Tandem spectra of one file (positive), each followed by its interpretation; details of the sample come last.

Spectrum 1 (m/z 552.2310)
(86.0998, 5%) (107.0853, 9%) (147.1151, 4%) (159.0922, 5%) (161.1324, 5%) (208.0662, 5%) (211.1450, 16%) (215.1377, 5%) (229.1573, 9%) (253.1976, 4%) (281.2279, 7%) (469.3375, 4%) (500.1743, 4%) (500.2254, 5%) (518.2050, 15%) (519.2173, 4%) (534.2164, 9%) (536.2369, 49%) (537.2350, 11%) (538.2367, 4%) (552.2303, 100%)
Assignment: Tentative composition C24H34N5O10+. The call may need more than this one scan. Eluted at 4.2 min.

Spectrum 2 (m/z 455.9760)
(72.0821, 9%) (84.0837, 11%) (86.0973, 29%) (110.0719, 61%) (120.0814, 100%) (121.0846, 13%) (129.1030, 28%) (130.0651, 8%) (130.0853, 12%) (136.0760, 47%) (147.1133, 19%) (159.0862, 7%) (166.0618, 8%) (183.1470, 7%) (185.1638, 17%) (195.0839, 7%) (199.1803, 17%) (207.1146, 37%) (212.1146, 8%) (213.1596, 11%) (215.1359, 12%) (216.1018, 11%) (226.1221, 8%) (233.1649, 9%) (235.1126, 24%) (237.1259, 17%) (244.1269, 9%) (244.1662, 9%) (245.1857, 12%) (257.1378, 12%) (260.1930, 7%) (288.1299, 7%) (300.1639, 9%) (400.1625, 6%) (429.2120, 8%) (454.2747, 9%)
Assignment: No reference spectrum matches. No formula scored well. By mass alone: 147.1133 C6H15N2O2+, 130.0651 C9H8N+. Eluted at 4.1 min.

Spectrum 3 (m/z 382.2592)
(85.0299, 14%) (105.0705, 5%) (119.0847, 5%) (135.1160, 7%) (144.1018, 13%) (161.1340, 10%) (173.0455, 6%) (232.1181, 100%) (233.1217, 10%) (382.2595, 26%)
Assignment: Tentatively the lipid CAR 14:3;O (C21H35NO5, [M+H]+). This scan alone may not settle the call. (p = 0.54). Eluted at 5.0 min.
Peak assignments: 382.2595 = C21H36NO5+ precursor; 232.1181 = C10H18NO5+; 173.0455 = C7H9O5+; 144.1018 = C7H14NO2+; 135.1160 = C10H15+; 105.0705 = C8H9+

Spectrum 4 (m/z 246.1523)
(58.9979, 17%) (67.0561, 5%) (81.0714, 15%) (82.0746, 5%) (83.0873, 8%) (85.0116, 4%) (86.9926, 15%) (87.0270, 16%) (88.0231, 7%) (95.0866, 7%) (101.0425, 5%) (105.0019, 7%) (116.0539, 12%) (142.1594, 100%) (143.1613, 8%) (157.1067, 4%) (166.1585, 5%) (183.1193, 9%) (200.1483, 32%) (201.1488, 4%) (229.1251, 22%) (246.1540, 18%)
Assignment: Tentatively 2-octyl-1,3-thiazolidine-4-carboxylic acid, CCCCCCCCC1NC(C(=O)O)CS1 (C12H23NO2S, [M+H]+). This scan alone may not settle the call. (p = 0.65). Eluted at 4.7 min.
Ranked candidates for C12H23NO2S [M+H]+: 2-octyl-1,3-thiazolidine-4-carboxylic acid, CCCCCCCCC1NC(C(=O)O)CS1, p=65%; none of these, p=35%
Peak assignments: 246.1540 = C12H24NO2S+ precursor; 229.1251 = C12H21O2S+ loss of NH3; 166.1585 = C11H20N+ loss of CH4O2S; 142.1594 = C9H20N+; 116.0539 = C5H10NS+; 101.0425 = C5H9S+; 95.0866 = C7H11+; 87.0270 = C4H7S+; 85.0116 = C4H5S+

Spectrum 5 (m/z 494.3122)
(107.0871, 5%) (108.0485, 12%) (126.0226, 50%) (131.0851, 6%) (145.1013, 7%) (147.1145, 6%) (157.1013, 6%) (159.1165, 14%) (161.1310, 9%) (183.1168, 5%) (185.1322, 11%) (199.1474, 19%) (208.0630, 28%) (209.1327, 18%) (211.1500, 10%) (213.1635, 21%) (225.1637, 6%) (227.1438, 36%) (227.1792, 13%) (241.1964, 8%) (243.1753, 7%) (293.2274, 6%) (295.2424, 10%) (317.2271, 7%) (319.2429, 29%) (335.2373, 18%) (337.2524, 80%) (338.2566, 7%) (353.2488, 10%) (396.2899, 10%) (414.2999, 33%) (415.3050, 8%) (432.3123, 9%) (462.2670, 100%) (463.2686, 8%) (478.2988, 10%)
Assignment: Tentative composition C27H44NO7+. This scan alone may not settle the call. (p = 0.85). Eluted at 4.3 min.
Peak assignments: 432.3123 = C26H42NO4+ loss of CH2O3; 414.2999 = C26H40NO3+ loss of CH4O4; 396.2899 = C26H38NO2+ loss of CH6O5; 353.2488 = C24H33O2+; 337.2524 = C24H33O+; 335.2373 = C24H31O+; 319.2429 = C24H31+; 317.2271 = C24H29+; 295.2424 = C22H31+; 243.1753 = C17H23O+; 241.1964 = C18H25+; 227.1792 = C17H23+; 227.1438 = C16H19O+; 225.1637 = C17H21+; 213.1635 = C16H21+; 209.1327 = C16H17+; 199.1474 = C15H19+; 185.1322 = C14H17+; 183.1168 = C14H15+; 159.1165 = C12H15+; 157.1013 = C12H13+; 145.1013 = C11H13+; 131.0851 = C10H11+

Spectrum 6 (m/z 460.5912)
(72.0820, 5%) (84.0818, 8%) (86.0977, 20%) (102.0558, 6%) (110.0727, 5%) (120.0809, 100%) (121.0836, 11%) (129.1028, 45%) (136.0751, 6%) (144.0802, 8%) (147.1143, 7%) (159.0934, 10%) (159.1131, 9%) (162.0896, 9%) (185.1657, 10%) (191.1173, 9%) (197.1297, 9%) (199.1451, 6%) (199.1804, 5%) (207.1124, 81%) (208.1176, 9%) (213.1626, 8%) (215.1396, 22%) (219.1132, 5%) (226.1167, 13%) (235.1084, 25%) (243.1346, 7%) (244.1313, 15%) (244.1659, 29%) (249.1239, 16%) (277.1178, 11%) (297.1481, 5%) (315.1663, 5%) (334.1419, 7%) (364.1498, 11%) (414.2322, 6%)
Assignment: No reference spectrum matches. No formula scored well. By mass alone: 159.1131 C7H15N2O2+. Eluted at 4.1 min.

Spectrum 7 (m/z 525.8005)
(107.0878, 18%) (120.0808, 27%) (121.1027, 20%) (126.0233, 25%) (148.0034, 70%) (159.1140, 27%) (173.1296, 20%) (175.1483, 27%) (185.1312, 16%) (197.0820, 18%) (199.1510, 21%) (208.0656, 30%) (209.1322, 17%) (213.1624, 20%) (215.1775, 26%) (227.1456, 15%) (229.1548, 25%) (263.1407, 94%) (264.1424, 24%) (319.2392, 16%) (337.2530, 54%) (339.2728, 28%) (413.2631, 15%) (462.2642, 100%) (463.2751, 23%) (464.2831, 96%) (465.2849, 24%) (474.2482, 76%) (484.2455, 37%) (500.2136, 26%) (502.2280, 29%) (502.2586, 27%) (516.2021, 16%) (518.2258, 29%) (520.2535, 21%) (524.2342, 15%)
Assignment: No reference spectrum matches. No formula scored well. Eluted at 4.2 min.

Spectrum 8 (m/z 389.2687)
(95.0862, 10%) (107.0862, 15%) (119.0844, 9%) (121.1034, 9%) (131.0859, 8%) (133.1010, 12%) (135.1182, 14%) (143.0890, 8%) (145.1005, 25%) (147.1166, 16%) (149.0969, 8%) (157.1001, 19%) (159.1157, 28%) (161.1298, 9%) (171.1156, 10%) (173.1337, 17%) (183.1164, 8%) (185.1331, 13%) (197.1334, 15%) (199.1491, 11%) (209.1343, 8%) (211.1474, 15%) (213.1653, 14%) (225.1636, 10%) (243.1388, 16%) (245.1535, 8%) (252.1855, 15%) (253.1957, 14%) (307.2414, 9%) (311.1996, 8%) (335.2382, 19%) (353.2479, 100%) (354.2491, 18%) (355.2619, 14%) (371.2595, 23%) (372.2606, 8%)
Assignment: Likely CC(CCC(=O)O)C1CCC2C3C(O)C(O)C4CC(O)CCC4(C)C3CC(O)C12C or a close isomer (C24H40O6, [M+H-2H2O]+). Class: Steroids and steroid derivatives. (p = 0.81). Eluted at 5.0 min.
Ranked candidates: 3beta,7alpha,12alpha-Trihydroxychol-5-en-24-oic Acid, CC(CCC(=O)O)C1CCC2C3C(O)C=C4CC(O)CCC4(C)C3CC(O)C12C as [M+H-H2O]+, p=11%; CC(CCC(=O)O)C1CCC2C3C(O)C(O)C4CC(O)CCC4(C)C3CC(O)C12C as [M+H-2H2O]+, p=5%; CC(CCC(=O)O)C1CCC2C3C(=O)C(O)C4CC(O)CCC4(C)C3CCC12C as [M+H-H2O]+, p=4%; none of these, p=80%
Peak assignments: 371.2595 = C24H35O3+ loss of H2O; 353.2479 = C24H33O2+ loss of 2 H2O; 335.2382 = C24H31O+ loss of 3 H2O; 307.2414 = C23H31+ loss of CH6O4; 253.1957 = C19H25+; 245.1535 = C16H21O2+; 243.1388 = C16H19O2+; 225.1636 = C17H21+; 211.1474 = C16H19+; 199.1491 = C15H19+; 197.1334 = C15H17+; 185.1331 = C14H17+; 183.1164 = C14H15+; 149.0969 = C10H13O+; 147.1166 = C11H15+; 145.1005 = C11H13+; 133.1010 = C10H13+; 131.0859 = C10H11+; 107.0862 = C8H11+; 95.0862 = C7H11+

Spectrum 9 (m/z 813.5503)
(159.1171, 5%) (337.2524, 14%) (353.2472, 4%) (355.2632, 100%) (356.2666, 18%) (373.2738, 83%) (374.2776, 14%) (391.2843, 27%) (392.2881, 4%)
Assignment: Tentative composition C48H77O10+. This ion alone may not settle the call. (p = 0.71). Eluted at 4.9 min.
Peak assignments: 391.2843 = C24H39O4+; 373.2738 = C24H37O3+; 355.2632 = C24H35O2+; 353.2472 = C24H33O2+; 337.2524 = C24H33O+; 159.1171 = C12H15+

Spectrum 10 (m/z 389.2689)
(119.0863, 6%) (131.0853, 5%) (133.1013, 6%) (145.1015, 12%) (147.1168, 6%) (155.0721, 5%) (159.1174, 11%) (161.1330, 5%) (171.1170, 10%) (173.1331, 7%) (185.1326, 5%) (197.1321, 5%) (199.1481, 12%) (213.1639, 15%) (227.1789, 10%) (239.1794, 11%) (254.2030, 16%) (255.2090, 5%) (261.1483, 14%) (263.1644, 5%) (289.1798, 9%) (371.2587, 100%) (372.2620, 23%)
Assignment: Tentatively alpha-Phocaecholic acid, CC(CC(O)C(=O)O)C1CCC2C3C(O)CC4CC(O)CCC4(C)C3CC(O)C12C (C24H40O6, [M+H-2H2O]+). (p = 0.67). Eluted at 4.5 min.
Ranked candidates for C24H40O6 [M+H-2H2O]+: alpha-Phocaecholic acid, CC(CC(O)C(=O)O)C1CCC2C3C(O)CC4CC(O)CCC4(C)C3CC(O)C12C, p=67%; CC(CC(O)C(=O)O)C1CC(O)C2C3C(O)CC4CC(O)CCC4(C)C3CCC12C, p=4%; none of these, p=29%
Peak assignments: 371.2587 = C24H35O3+ loss of H2O; 289.1798 = C18H25O3+; 263.1644 = C16H23O3+; 261.1483 = C16H21O3+; 254.2030 = C19H26+•; 239.1794 = C18H23+; 227.1789 = C17H23+; 213.1639 = C16H21+; 199.1481 = C15H19+; 197.1321 = C15H17+; 185.1326 = C14H17+; 173.1331 = C13H17+; 171.1170 = C13H15+; 161.1330 = C12H17+; 159.1174 = C12H15+; 147.1168 = C11H15+; 145.1015 = C11H13+; 133.1013 = C10H13+; 131.0853 = C10H11+; 119.0863 = C9H11+

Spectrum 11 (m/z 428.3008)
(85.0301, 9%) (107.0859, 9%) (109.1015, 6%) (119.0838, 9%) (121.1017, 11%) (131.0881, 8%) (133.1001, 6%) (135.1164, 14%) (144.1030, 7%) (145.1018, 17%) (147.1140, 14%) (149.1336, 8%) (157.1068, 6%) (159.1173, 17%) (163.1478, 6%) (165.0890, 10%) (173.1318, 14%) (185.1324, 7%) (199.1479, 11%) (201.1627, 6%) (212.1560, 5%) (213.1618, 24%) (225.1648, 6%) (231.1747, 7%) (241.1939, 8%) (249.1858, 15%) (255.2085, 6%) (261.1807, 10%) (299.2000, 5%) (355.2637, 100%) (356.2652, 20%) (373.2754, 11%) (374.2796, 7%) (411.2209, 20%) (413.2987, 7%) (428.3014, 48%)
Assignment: Composition C23H42NO6+; not identified further. This scan alone may not settle the call. Eluted at 5.0 min.

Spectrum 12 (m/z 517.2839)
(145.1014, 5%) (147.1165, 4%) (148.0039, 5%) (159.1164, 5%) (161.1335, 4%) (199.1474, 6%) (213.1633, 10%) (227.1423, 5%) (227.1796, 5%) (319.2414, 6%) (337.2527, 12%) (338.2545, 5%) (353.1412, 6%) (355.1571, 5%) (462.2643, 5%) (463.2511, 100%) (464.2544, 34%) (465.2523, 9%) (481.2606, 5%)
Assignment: Tentatively CC(CCC(=O)OCCS(=O)(=O)O)C1CCC2C3C(O)CC4CC(O)CCC4(C)C3CC(O)C12C (C26H44O8S, [M+H]+). (p = 0.62). Eluted at 4.7 min.
Ranked candidates for C26H44O8S [M+H]+: CC(CCC(=O)OCCS(=O)(=O)O)C1CCC2C3C(O)CC4CC(O)CCC4(C)C3CC(O)C12C, p=62%; none of these, p=38%
Peak assignments: 481.2606 = C26H41O6S+ loss of 2 H2O; 465.2523 = C22H41O8S+ loss of C4H4; 463.2511 = C26H39O5S+ loss of 3 H2O; 355.1571 = C18H27O5S+; 337.2527 = C24H33O+; 319.2414 = C24H31+; 227.1796 = C17H23+; 213.1633 = C16H21+; 199.1474 = C15H19+; 161.1335 = C12H17+; 159.1164 = C12H15+; 147.1165 = C11H15+; 145.1014 = C11H13+

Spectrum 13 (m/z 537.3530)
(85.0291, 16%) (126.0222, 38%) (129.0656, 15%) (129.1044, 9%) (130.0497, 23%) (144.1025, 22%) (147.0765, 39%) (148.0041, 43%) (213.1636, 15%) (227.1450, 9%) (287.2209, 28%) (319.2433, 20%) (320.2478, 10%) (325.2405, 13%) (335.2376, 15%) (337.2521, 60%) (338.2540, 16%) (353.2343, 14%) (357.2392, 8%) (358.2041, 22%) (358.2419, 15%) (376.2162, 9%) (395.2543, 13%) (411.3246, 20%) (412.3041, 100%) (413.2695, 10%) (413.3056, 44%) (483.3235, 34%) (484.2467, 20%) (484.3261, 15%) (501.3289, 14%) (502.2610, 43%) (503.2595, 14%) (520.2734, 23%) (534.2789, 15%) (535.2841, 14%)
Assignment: Composition C29H49N2O7+; not identified further. Eluted at 4.6 min.

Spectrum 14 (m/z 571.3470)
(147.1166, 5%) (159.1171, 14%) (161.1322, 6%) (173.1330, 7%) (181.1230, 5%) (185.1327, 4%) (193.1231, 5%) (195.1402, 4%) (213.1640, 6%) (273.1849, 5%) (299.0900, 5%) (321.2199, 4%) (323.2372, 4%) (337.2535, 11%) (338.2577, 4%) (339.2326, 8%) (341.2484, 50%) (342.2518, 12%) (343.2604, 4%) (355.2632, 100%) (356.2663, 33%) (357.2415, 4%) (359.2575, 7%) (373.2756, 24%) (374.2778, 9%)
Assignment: Likely formula C30H50O10 ([M+H]+, ion C30H51O10+). Much of the strong signal is not assigned to this ion. Eluted at 4.5 min.

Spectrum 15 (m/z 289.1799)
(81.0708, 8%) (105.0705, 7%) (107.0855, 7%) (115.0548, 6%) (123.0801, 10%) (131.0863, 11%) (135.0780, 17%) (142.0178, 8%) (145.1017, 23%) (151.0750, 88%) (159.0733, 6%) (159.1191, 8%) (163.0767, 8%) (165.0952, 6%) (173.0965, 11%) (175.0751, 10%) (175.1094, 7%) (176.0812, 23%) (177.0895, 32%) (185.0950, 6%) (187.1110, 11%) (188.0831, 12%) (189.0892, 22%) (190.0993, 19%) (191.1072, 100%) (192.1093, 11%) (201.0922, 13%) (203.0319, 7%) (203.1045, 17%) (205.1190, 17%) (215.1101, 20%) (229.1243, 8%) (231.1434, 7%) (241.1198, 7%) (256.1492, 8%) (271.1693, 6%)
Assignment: Likely formula C18H24O3 ([M+H]+, ion C18H25O3+). (p = 0.85). Eluted at 4.6 min.
Peak assignments: 271.1693 = C18H23O2+ loss of H2O; 201.0922 = C13H13O2+ loss of C5H12O; 191.1072 = C12H15O2+ loss of C6H10O; 190.0993 = C12H14O2+•; 188.0831 = C12H12O2+•; 187.1110 = C13H15O+; 175.0751 = C11H11O2+; 173.0965 = C12H13O+; 151.0750 = C9H11O2+; 145.1017 = C11H13+; 131.0863 = C10H11+; 123.0801 = C8H11O+; 115.0548 = C9H7+; 107.0855 = C8H11+; 105.0705 = C8H9+; 81.0708 = C6H9+

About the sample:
Organism: Mus musculus
Mass spectrometer: impact
Preparation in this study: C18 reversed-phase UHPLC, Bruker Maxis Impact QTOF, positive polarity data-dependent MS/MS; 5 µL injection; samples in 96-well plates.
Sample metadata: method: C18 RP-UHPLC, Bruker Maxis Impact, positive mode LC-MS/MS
